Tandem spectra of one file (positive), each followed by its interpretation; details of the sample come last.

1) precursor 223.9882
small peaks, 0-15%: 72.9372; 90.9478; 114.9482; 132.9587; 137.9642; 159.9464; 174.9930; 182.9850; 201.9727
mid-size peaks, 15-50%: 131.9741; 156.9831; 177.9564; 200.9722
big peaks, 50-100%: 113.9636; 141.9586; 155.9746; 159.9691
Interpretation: Reads as inorganic or metal-containing ion. RT = 630 s

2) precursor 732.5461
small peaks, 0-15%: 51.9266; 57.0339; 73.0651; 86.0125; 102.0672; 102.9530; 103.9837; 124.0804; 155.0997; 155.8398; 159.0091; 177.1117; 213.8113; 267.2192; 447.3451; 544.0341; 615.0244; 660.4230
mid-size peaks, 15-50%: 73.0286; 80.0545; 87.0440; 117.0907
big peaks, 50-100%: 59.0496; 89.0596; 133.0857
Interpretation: Ion C36H78NO13+, likely [M+NH4]+ of C36H74O13; structure open. Class: Organooxygen compounds. RT = 630 s.
Ranked candidates for C36H74O13 [M+NH4]+: CCCCCCCCCCCCOCCOCCOCCOCCOCCOCCOCCOCCOCCOCCOCCOCCO 29%; CCCCCCCCCCCCOCCCOCOCCOCCOCCOCCOCCOCCOCCOCCOCCOCCO 3%; other 68%
Annotated peaks: m/z 57.0339 C3H5O+; m/z 59.0496 C3H7O+; m/z 73.0286 C3H5O2+; m/z 73.0651 C4H9O+; m/z 87.0440 C4H7O2+; m/z 89.0596 C4H9O2+; m/z 117.0907 C6H13O2+; m/z 133.0857 C6H13O3+; m/z 177.1117 C8H17O4+

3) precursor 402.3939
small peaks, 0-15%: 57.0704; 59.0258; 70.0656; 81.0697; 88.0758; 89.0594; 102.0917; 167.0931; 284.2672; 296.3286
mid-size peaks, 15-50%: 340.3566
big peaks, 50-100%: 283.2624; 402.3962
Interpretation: Tentative formulas, best first: C24H52NO3+ (score 0.39, explains 59%). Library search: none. RT = 632 s

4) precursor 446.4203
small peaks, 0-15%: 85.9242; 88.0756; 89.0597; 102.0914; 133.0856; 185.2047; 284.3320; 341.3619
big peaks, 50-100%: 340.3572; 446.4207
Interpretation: Ion C26H56NO4+, likely [M+H]+ of C26H55NO4; structure open. RT = 632 s.
Ranked candidates for C26H55NO4 [M+H]+: CCCCCCCCCCCCCCCCCCN(CCO)CCOCCOCCO (in silico) 16%; other 84%
Annotated peaks: m/z 88.0756 C4H10NO+; m/z 102.0914 C5H12NO+; m/z 284.3320 C19H42N+; m/z 340.3572 C22H46NO+; m/z 446.4207 C26H56NO4+ precursor

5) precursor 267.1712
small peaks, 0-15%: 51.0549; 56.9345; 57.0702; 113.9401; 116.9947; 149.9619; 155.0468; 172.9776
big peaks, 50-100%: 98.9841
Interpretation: [M+H]+ of C12H27O4P; a weak lead is Tributyl phosphate, CCCCOP(=O)(OCCCC)OCCCC or something close to it. RT = 632 s.
Ranked candidates for C12H27O4P [M+H]+: Tributyl phosphate, CCCCOP(=O)(OCCCC)OCCCC 45%; Triisobutyl phosphate, CC(C)COP(=O)(OCC(C)C)OCC(C)C 13%; other 42%
Annotated peaks: m/z 98.9841 H4O4P+

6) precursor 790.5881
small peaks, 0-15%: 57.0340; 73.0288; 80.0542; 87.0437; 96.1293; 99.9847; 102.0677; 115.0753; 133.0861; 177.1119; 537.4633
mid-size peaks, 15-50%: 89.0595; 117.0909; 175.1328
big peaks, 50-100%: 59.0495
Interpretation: [M+NH4]+ of C39H80O14, probably CC(O)COC(C)COC(C)COC(C)COC(C)COC(C)COC(C)COC(C)COC(C)COC(C)COC(C)COC(C)COC(C)CO. Class: Organooxygen compounds. RT = 633 s.
Ranked candidates for C39H80O14 [M+NH4]+: CC(O)COC(C)COC(C)COC(C)COC(C)COC(C)COC(C)COC(C)COC(C)COC(C)COC(C)COC(C)COC(C)CO 74%; other 26%
Annotated peaks: m/z 57.0340 C3H5O+; m/z 59.0495 C3H7O+; m/z 89.0595 C4H9O2+; m/z 117.0909 C6H13O2+; m/z 133.0861 C6H13O3+; m/z 175.1328 C9H19O3+; m/z 177.1119 C8H17O4+

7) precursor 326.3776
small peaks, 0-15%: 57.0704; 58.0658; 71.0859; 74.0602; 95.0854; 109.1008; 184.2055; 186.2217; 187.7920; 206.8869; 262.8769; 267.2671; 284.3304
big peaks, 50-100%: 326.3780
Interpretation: [M]+ of C22H48N; probably Didecyl-dimethylammonium, CCCCCCCCCC[N+](C)(C)CCCCCCCCCC or a near isomer. Class: Organonitrogen compounds. RT = 633 s.
Ranked candidates for C22H48N [M]+: Didecyl-dimethylammonium, CCCCCCCCCC[N+](C)(C)CCCCCCCCCC 77%; other 23%
Annotated peaks: m/z 57.0704 C4H9+; m/z 58.0658 C3H8N+; m/z 71.0859 C5H11+; m/z 184.2055 C12H26N+; m/z 186.2217 C12H28N+; m/z 284.3304 C19H42N+; m/z 326.3780 C22H48N+ precursor

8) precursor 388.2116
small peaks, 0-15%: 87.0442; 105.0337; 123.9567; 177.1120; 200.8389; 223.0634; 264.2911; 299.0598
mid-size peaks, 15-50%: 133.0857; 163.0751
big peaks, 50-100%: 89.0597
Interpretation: Tentative composition C22H30NO5+. RT = 635 s.
Annotated peaks: m/z 87.0442 C4H7O2+; m/z 105.0337 C7H5O+; m/z 163.0751 C10H11O2+

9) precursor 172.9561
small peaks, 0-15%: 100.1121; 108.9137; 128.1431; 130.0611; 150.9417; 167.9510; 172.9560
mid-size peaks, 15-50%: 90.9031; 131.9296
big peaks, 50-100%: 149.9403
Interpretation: Reads as inorganic or metal-containing ion. RT = 636 s

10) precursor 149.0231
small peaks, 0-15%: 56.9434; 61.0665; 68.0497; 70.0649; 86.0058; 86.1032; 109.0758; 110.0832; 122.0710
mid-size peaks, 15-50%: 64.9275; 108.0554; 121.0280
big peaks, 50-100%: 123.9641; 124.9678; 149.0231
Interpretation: Tentative composition C8H5O3+. RT = 637 s

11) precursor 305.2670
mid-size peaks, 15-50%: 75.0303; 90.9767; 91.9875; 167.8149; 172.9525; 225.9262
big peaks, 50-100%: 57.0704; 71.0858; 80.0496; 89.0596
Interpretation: Tentative composition C17H37O4+. Another ion of the same compound would help confirm this. RT = 637 s.
Annotated peaks: m/z 57.0704 C4H9+; m/z 71.0858 C5H11+

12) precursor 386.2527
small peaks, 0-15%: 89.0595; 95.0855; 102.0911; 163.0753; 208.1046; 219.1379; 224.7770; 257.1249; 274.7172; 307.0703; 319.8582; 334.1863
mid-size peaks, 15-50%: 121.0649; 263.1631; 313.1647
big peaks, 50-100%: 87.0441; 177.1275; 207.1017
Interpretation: [M+NH4]+ of C20H32O6, probably Cc1cc(CCC(=O)OCCOCCOCCO)cc(C(C)(C)C)c1O. Class: Benzene and substituted derivatives. RT = 638 s.
Ranked candidates for C20H32O6 [M+NH4]+: Cc1cc(CCC(=O)OCCOCCOCCO)cc(C(C)(C)C)c1O 79%; other 21%
Annotated peaks: m/z 87.0441 C4H7O2+; m/z 89.0595 C4H9O2+; m/z 95.0855 C7H11+; m/z 121.0649 C8H9O+; m/z 163.0753 C10H11O2+; m/z 177.1275 C12H17O+; m/z 207.1017 C12H15O3+; m/z 313.1647 C16H25O6+

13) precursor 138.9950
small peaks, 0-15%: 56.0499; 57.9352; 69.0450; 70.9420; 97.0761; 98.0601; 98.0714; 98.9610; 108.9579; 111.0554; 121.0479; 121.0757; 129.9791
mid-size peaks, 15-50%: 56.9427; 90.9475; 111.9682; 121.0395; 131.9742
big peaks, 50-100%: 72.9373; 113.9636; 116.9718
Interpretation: Reads as inorganic or metal-containing ion. RT = 638 s

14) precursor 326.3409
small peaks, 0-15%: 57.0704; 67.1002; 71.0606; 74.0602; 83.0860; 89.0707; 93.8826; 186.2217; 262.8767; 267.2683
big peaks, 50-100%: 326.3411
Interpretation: Tentative composition C21H44NO+. RT = 638 s.
Annotated peaks: m/z 57.0704 C4H9+; m/z 74.0602 C3H8NO+; m/z 83.0860 C6H11+; m/z 186.2217 C12H28N+; m/z 267.2683 C18H35O+; m/z 326.3411 C21H44NO+ precursor

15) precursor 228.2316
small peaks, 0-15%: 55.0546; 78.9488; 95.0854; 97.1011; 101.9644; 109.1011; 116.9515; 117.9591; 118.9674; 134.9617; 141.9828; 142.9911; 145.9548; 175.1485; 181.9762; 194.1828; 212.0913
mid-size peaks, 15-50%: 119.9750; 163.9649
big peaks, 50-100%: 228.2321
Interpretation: Reads as inorganic or metal-containing ion. RT = 638 s

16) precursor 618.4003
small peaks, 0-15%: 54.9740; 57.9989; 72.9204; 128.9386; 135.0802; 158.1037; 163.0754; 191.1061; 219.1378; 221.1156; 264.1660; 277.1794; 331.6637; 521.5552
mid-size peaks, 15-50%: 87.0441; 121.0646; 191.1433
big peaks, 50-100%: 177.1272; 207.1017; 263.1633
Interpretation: Ion C35H56NO8+, likely [M+NH4]+ of C35H52O8; structure open. Class: Benzene and substituted derivatives. RT = 641 s.
Ranked candidates for C35H52O8 [M+NH4]+: COc1c(C)cc(CCC(=O)OCCOCCOCCOC(=O)CCc2cc(C)c(O)c(C(C)(C)C)c2)cc1C(C)(C)C 6%; CCC(C)(C)c1cc(CCC(=O)OCCOCCOCCOC(=O)CCc2cc(C)c(O)c(C(C)(C)C)c2)cc(C)c1O (in silico) 5%; Cc1cc(CCC(=O)OCCOCCOCCOC(=O)CCc2cc(C(C)(C)C)c(O)c(C)c2C)cc(C(C)(C)C)c1O (in silico) 3%; other 86%
Annotated peaks: m/z 87.0441 C4H7O2+; m/z 121.0646 C8H9O+; m/z 135.0802 C9H11O+; m/z 163.0754 C10H11O2+; m/z 177.1272 C12H17O+; m/z 191.1061 C12H15O2+; m/z 191.1433 C13H19O+; m/z 207.1017 C12H15O3+; m/z 219.1378 C14H19O2+; m/z 263.1633 C16H23O3+; m/z 277.1794 C17H25O3+

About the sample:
MS platform: Q Exactive
Method: Kinetex 2.6 um C18
Run type: blank
Title: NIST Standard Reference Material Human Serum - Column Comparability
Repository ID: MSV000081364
